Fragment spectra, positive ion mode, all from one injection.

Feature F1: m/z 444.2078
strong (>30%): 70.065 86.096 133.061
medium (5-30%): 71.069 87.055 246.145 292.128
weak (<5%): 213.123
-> Likely formula C18H29N5O8 ([M+H]+, ion C18H30N5O8+). RT = 0.9 min.
Assigned peaks: 292.128: C14H18N3O4+; 246.145: C10H20N3O4+; 213.123: C10H17N2O3+; 133.061: C4H9N2O3+; 87.055: C3H7N2O+; 86.096: C5H12N+; 70.065: C4H8N+
Chance of each structure for C18H29N5O8 [M+H]+: CC(C)CC(NC(=O)C(CO)NC(=O)C1CCC(=O)N1)C(=O)NC(CC(N)=O)C(=O)O (in silico) 16%; something else 84%

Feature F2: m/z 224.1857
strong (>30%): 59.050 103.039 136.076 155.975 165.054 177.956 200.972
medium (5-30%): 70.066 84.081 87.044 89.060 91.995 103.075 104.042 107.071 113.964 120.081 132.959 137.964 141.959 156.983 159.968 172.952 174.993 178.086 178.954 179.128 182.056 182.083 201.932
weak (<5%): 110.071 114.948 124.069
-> Best ion formula, uncertain: C10H26NO4+. This spectrum alone may not be enough to confirm it. Some main peaks are unassigned, so the spectrum may be mixed. RT = 0.9 min

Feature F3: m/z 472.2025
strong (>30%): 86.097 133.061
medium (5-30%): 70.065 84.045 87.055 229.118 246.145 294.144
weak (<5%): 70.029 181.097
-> Best ion formula, uncertain: C19H30N5O9+. RT = 0.9 min.
Assigned peaks: 294.144: C14H20N3O4+; 246.145: C10H20N3O4+; 229.118: C10H17N2O4+; 181.097: C9H13N2O2+; 133.061: C4H9N2O3+; 87.055: C3H7N2O+; 86.097: C5H12N+; 84.045: C4H6NO+; 70.065: C4H8N+; 70.029: C3H4NO+
Chance of each structure for C19H29N5O9 [M+H]+: CC(C)CC(NC(=O)C(CC(=O)O)NC(=O)C1CCC(=O)N1)C(=O)NC(CC(N)=O)C(=O)O (in silico) 15%; something else 85%

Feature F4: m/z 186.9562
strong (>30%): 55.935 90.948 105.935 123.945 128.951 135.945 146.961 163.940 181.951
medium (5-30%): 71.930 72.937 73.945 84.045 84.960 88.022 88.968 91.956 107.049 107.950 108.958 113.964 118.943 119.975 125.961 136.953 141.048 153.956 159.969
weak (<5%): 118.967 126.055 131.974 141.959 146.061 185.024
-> Reads as inorganic or metal-containing ion. RT = 1.0 min

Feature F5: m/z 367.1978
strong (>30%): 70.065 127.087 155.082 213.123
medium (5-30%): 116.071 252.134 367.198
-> [M+H]+ of C17H26N4O5; a weak lead is NCC(=O)N1CCCC1C(=O)N1CCCC1C(=O)N1CCCC1C(=O)O or something close to it. Class: Polypeptides. RT = 0.9 min.
Assigned peaks: 367.198: C17H27N4O5+ precursor; 252.134: C12H18N3O3+; 213.123: C10H17N2O3+; 155.082: C7H11N2O2+; 127.087: C6H11N2O+; 116.071: C5H10NO2+; 70.065: C4H8N+
Chance of each structure for C17H26N4O5 [M+H]+: NCC(=O)N1CCCC1C(=O)N1CCCC1C(=O)N1CCCC1C(=O)O 65%; something else 35%

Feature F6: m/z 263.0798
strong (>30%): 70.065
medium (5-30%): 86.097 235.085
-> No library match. Candidate ion formulas, none certain: C8H15N4O4S+ (83% of fragment height). Neutral losses: CO to 235.085. Fragments with one fitting formula: 86.097 C5H12N+, 70.065 C4H8N+. Possible markers: 86.097 (leucine or isoleucine immonium), 70.065 (proline immonium). RT = 1.0 min

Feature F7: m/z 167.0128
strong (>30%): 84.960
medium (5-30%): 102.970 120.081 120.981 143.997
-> Reads as inorganic or metal-containing ion. RT = 1.1 min

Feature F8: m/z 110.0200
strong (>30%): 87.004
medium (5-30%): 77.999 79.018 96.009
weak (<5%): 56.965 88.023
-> Reads as magnesium adduct ion (MgC2H4N3O+). RT = 0.9 min

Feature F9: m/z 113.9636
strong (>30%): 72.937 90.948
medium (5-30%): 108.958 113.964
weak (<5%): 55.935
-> Reads as iron adduct ion (FeC2H4NO+). RT = 1.1 min

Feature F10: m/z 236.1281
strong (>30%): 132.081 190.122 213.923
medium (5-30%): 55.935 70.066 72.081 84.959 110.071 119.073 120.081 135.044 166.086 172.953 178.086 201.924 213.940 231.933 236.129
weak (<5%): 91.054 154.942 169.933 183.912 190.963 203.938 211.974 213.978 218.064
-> [M+H]+ of C13H17NO3; best candidate, uncertain: 2-(3-oxobutylamino)-3-phenylpropanoic acid, CC(=O)CCNC(Cc1ccccc1)C(=O)O. RT = 0.9 min.
Assigned peaks: 236.129: C13H18NO3+ precursor; 190.122: C12H16NO+ loss of CH2O2; 178.086: C10H12NO2+ loss of C3H6O; 166.086: C9H12NO2+ loss of C4H6O; 135.044: C8H7O2+; 132.081: C9H10N+; 120.081: C8H10N+; 91.054: C7H7+; 72.081: C4H10N+; 70.066: C4H8N+
Chance of each structure for C13H17NO3 [M+H]+: 2-(3-oxobutylamino)-3-phenylpropanoic acid, CC(=O)CCNC(Cc1ccccc1)C(=O)O 63%; something else 37%

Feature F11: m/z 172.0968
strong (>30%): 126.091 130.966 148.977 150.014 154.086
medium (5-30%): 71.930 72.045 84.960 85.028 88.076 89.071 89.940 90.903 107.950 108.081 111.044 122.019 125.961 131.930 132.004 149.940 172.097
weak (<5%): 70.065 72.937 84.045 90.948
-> Likely formula C8H13NO3 ([M+H]+, ion C8H14NO3+). Some main peaks are unassigned, so the spectrum may be mixed. RT = 1.1 min

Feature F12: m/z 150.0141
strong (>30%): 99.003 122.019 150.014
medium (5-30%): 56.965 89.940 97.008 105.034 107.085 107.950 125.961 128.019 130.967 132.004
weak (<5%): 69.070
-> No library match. No formula scored well. Neutral losses: H2O to 132.004, CO to 122.019. RT = 1.0 min

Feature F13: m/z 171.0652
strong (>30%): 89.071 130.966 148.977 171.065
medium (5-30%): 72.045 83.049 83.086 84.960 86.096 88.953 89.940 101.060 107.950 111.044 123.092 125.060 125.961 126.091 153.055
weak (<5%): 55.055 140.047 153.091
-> Best ion formula, uncertain: C8H11O4+. Some main peaks are unassigned, so the spectrum may be mixed. RT = 1.0 min

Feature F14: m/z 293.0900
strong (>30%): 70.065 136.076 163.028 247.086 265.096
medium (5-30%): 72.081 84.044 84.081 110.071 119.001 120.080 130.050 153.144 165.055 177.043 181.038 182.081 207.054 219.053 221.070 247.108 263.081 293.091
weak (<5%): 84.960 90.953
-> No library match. No formula scored well. Neutral losses: CO to 265.096, CH2O2 to 247.086. Fragments with one fitting formula: 136.076 C8H10NO+, 130.050 C5H8NO3+, 120.080 C8H10N+, 110.071 C5H8N3+, 84.081 C5H10N+, 84.044 C4H6NO+, 72.081 C4H10N+, 70.065 C4H8N+. Possible markers: 136.076 (tyrosine immonium), 110.071 (histidine immonium), 84.044 (glutamate or glutamine fragment). RT = 0.9 min

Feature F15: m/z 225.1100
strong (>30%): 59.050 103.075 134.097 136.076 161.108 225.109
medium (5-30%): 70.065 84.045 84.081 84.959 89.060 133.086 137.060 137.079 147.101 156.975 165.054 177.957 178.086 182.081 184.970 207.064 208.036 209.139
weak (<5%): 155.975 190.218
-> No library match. No formula scored well. Fragments with one fitting formula: 161.108 C10H13N2+, 134.097 C9H12N+, 133.086 C6H13O3+, 103.075 C5H11O2+, 89.060 C4H9O2+, 84.081 C5H10N+, 70.065 C4H8N+, 59.050 C3H7O+. Possible markers: 89.060 (polyethylene glycol unit). RT = 1.1 min

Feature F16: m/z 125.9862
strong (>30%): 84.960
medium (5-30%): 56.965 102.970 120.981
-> Reads as calcium adduct ion (CaC3H4NO2+). RT = 1.1 min

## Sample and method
Organism: Homo sapiens
MS platform: Q Exactive
Preparation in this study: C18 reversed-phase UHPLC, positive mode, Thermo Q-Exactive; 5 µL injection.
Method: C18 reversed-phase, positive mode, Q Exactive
Time: waking
Dataset: SEED - - part 1 Jan 2018
